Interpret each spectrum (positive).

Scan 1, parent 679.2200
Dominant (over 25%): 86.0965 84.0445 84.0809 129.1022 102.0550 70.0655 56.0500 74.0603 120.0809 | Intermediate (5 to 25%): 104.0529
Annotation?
Low-mass fragments fit 129.1022 C6H13N2O+, 120.0809 C8H10N+, 102.0550 C4H8NO2+, 86.0965 C5H12N+, 84.0809 C5H10N+, 84.0445 C4H6NO+, 74.0603 C3H8NO+, 70.0655 C4H8N+, 56.0500 C3H6N+. RT = 240 s

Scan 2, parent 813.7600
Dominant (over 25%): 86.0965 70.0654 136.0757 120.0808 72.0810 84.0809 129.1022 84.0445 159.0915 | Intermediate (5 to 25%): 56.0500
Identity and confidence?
Low-mass fragments fit 159.0915 C10H11N2+, 136.0757 C8H10NO+, 129.1022 C6H13N2O+, 120.0808 C8H10N+, 86.0965 C5H12N+, 84.0809 C5H10N+, 84.0445 C4H6NO+, 72.0810 C4H10N+, 70.0654 C4H8N+, 56.0500 C3H6N+. RT = 279 s

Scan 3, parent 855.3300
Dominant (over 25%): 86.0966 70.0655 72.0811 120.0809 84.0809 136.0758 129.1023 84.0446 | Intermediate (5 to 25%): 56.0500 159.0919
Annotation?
Low-mass fragments fit 159.0919 C10H11N2+, 136.0758 C8H10NO+, 129.1023 C6H13N2O+, 120.0809 C8H10N+, 86.0966 C5H12N+, 84.0809 C5H10N+, 84.0446 C4H6NO+, 72.0811 C4H10N+, 70.0655 C4H8N+, 56.0500 C3H6N+. RT = 295 s

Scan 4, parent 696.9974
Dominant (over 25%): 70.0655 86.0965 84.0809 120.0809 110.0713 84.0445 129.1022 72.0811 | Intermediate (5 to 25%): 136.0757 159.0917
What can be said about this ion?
Low-mass fragments fit 159.0917 C10H11N2+, 136.0757 C8H10NO+, 129.1022 C6H13N2O+, 120.0809 C8H10N+, 110.0713 C5H8N3+, 86.0965 C5H12N+, 84.0809 C5H10N+, 84.0445 C4H6NO+, 72.0811 C4H10N+, 70.0655 C4H8N+. RT = 275 s

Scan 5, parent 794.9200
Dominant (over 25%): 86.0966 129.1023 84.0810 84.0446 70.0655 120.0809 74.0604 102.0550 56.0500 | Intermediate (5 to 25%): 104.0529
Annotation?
Low-mass fragments fit 129.1023 C6H13N2O+, 120.0809 C8H10N+, 102.0550 C4H8NO2+, 86.0966 C5H12N+, 84.0810 C5H10N+, 84.0446 C4H6NO+, 74.0604 C3H8NO+, 70.0655 C4H8N+, 56.0500 C3H6N+. RT = 720 s

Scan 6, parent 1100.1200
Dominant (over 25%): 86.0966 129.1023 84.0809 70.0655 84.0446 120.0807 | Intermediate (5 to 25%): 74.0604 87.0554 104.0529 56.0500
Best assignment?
Low-mass fragments fit 129.1023 C6H13N2O+, 120.0807 C8H10N+, 87.0554 C3H7N2O+, 86.0966 C5H12N+, 84.0809 C5H10N+, 84.0446 C4H6NO+, 74.0604 C3H8NO+, 70.0655 C4H8N+, 56.0500 C3H6N+. RT = 256 s

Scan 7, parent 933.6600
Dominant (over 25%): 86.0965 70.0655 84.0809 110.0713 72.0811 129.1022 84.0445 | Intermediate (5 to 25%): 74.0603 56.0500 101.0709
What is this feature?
Low-mass fragments fit 129.1022 C6H13N2O+, 110.0713 C5H8N3+, 101.0709 C4H9N2O+, 86.0965 C5H12N+, 84.0809 C5H10N+, 84.0445 C4H6NO+, 74.0603 C3H8NO+, 72.0811 C4H10N+, 70.0655 C4H8N+, 56.0500 C3H6N+. RT = 222 s

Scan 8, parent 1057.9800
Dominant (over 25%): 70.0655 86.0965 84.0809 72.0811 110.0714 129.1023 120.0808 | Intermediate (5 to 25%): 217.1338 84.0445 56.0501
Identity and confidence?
Low-mass fragments fit 129.1023 C6H13N2O+, 120.0808 C8H10N+, 110.0714 C5H8N3+, 86.0965 C5H12N+, 84.0809 C5H10N+, 84.0445 C4H6NO+, 72.0811 C4H10N+, 70.0655 C4H8N+, 56.0501 C3H6N+. RT = 265 s

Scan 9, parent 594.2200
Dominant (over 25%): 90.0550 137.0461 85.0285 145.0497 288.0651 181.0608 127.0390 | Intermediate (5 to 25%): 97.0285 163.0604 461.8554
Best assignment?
Low-mass fragments fit 163.0604 C6H11O5+, 145.0497 C6H9O4+, 137.0461 C5H5N4O+, 127.0390 C6H7O3+, 97.0285 C5H5O2+, 90.0550 C3H8NO2+, 85.0285 C4H5O2+. RT = 20 s

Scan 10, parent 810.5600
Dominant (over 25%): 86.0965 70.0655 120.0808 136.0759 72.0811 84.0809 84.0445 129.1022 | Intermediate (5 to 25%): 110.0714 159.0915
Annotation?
Low-mass fragments fit 159.0915 C10H11N2+, 136.0759 C8H10NO+, 129.1022 C6H13N2O+, 120.0808 C8H10N+, 110.0714 C5H8N3+, 86.0965 C5H12N+, 84.0809 C5H10N+, 84.0445 C4H6NO+, 72.0811 C4H10N+, 70.0655 C4H8N+. RT = 287 s

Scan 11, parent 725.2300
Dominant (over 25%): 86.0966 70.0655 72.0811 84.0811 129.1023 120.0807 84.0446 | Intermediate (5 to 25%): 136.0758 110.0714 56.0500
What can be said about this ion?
Low-mass fragments fit 136.0758 C8H10NO+, 129.1023 C6H13N2O+, 120.0807 C8H10N+, 110.0714 C5H8N3+, 86.0966 C5H12N+, 84.0811 C5H10N+, 84.0446 C4H6NO+, 72.0811 C4H10N+, 70.0655 C4H8N+, 56.0500 C3H6N+. Tentative formulas, best first: C34H37N4O14+ (score 0.12, explains 92%). RT = 298 s

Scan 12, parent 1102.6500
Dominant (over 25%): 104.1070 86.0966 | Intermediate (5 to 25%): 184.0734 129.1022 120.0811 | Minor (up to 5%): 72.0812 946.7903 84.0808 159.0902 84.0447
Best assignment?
Low-mass fragments fit 129.1022 C6H13N2O+, 120.0811 C8H10N+, 104.1070 C5H14NO+, 86.0966 C5H12N+. RT = 364 s

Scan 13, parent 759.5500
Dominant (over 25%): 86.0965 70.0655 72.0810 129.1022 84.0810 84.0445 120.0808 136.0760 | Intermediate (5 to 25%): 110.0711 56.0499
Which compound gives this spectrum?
Low-mass fragments fit 136.0760 C8H10NO+, 129.1022 C6H13N2O+, 120.0808 C8H10N+, 110.0711 C5H8N3+, 86.0965 C5H12N+, 84.0810 C5H10N+, 84.0445 C4H6NO+, 72.0810 C4H10N+, 70.0655 C4H8N+, 56.0499 C3H6N+. Tentative formulas, best first: C44H75N2O8+ (score 0.15, explains 93%). RT = 292 s

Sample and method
Organism or sample type: Mus musculus
Mass spectrometer: Q Exactive
Extract: methanol-water (1:1)
Method: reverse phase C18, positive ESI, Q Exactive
Dataset: ABX 3D Mouse Plates 1-16
Keywords: 3DMouse
Repository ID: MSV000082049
